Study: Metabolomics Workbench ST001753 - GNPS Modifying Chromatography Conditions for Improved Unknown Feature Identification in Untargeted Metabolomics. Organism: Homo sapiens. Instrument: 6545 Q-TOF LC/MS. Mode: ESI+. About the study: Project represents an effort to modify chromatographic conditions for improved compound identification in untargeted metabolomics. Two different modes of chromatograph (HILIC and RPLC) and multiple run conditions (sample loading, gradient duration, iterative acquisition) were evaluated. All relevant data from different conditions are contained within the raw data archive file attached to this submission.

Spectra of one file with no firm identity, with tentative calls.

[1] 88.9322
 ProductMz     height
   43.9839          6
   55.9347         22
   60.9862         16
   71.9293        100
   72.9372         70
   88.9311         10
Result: Reads as inorganic or metal-containing ion.

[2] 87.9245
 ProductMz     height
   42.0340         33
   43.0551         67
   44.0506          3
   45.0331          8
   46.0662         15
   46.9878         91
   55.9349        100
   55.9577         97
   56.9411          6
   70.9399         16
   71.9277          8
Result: Reads as inorganic or metal-containing ion.

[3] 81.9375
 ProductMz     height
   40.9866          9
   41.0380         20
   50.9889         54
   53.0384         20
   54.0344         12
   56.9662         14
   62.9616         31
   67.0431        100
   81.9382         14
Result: Unassigned.

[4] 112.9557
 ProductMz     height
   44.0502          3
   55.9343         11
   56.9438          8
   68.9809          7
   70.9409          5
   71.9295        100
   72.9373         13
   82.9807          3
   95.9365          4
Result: Reads as inorganic or metal-containing ion.

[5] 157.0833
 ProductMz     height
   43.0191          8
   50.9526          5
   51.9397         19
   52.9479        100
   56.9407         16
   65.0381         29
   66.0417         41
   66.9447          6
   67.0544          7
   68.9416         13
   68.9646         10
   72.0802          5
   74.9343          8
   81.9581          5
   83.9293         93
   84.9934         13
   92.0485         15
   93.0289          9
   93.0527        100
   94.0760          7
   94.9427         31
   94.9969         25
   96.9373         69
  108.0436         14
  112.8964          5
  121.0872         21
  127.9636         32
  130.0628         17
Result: No confident match or formula.

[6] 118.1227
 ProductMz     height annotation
   44.0501         49 C2H6N+ (C4H10O lost)
   45.0343         14 C2H5O+ (C4H11N lost)
   46.0650         12 C2H8N+ (C4H8O lost)
   55.0542          5 C4H7+ (C2H9NO lost)
   55.9343          8
   58.0654         78 C3H8N+ (C3H8O lost)
   59.0735        100
   60.9910          4
   62.9825          5
   67.9346          3
   71.9285          5
   72.0816         42 C4H10N+ (C2H6O lost)
   72.9370         17
   73.9370          4
   74.0965         19 C4H12N+ (C2H4O lost)
   76.9341          4
   85.9386          6
   91.0553          3
  100.1121         15 C6H14N+ (H2O lost)
  118.1224         11 precursor
Result: [M+H]+ of C6H15NO, probably N,N-Diethylethanolamine, CCN(CC)CCO. Class: Organonitrogen compounds.
Possible structures for C6H15NO [M+H]+ (probability): 79% N,N-Diethylethanolamine, CCN(CC)CCO; 21% something else

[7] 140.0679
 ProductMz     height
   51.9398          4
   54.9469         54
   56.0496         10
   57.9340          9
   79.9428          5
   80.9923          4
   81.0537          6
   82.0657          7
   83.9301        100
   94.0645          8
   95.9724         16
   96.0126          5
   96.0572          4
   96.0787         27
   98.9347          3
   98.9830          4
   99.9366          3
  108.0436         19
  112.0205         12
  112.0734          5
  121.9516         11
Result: Ion formula probably C5H11NNaO2+. This spectrum alone may not be enough to confirm it. Much of the strong signal is not assigned to this ion.

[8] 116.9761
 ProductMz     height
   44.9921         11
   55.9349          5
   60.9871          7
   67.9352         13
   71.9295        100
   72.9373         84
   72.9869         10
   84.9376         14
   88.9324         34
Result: Reads as inorganic or metal-containing ion.

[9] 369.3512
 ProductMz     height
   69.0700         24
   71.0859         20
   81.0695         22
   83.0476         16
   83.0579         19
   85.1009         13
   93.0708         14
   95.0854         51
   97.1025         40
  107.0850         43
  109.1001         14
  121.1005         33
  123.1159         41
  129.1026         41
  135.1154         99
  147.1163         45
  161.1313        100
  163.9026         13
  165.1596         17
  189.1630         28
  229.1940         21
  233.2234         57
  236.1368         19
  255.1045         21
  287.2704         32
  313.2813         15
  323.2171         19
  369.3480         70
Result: By mass alone: 147.1163 C11H15+, 129.1026 C6H13N2O+, 123.1159 C9H15+, 121.1005 C9H13+, 107.0850 C8H11+, 95.0854 C7H11+, 85.1009 C6H13+, 81.0695 C6H9+, 71.0859 C5H11+, 69.0700 C5H9+.

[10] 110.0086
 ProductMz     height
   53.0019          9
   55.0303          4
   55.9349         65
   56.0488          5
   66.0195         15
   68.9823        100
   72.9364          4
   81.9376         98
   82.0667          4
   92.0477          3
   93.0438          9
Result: Reads as inorganic or metal-containing ion.

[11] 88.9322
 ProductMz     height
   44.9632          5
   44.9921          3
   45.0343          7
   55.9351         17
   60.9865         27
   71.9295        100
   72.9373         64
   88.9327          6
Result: Reads as inorganic or metal-containing ion.

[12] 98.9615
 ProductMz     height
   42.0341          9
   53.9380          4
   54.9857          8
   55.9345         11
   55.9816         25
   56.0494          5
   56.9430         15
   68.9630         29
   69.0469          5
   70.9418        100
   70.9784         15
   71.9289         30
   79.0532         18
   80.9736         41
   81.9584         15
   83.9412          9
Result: Reads as inorganic or metal-containing ion.

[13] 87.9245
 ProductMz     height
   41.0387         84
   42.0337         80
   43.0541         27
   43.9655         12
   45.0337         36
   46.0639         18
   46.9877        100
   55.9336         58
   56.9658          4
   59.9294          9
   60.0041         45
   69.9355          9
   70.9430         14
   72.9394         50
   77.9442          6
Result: Unassigned.

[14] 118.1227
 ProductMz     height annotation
   42.0329          3
   44.0502         47 C2H6N+ (C4H10O lost)
   45.0338         23 C2H5O+ (C4H11N lost)
   58.0652         78 C3H8N+ (C3H8O lost)
   59.0734        100
   71.9286          8
   72.0807         34 C4H10N+ (C2H6O lost)
   72.9370         17
   73.9377          4
   74.0967         10 C4H12N+ (C2H4O lost)
   91.0545         10
  100.1126         33 C6H14N+ (H2O lost)
  118.1227         15 precursor
Result: [M+H]+ of C6H15NO, probably N,N-Diethylethanolamine, CCN(CC)CCO. Class: Organonitrogen compounds.
Possible structures for C6H15NO [M+H]+ (probability): 79% N,N-Diethylethanolamine, CCN(CC)CCO; 21% something else

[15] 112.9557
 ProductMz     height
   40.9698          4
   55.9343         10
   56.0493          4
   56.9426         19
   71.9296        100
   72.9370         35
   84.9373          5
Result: Reads as inorganic or metal-containing ion.

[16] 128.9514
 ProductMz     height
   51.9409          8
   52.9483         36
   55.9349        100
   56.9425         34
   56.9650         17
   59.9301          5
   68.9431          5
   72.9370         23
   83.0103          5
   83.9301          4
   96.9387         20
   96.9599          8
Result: Reads as inorganic or metal-containing ion.

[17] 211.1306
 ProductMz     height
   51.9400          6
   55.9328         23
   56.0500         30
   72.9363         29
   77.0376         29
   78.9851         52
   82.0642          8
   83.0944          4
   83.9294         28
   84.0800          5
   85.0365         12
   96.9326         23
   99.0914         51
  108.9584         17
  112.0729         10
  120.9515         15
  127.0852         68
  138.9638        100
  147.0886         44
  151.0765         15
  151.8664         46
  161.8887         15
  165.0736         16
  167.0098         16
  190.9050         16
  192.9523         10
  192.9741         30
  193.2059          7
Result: No confident match or formula.

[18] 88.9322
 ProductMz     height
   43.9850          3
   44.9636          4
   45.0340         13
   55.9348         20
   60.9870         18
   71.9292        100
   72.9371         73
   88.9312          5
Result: Reads as inorganic or metal-containing ion.

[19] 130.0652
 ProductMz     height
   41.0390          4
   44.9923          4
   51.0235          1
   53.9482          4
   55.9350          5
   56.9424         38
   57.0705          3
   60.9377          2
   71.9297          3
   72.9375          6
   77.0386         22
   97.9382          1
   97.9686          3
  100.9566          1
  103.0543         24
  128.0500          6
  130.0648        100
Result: The ion is C9H8N+.
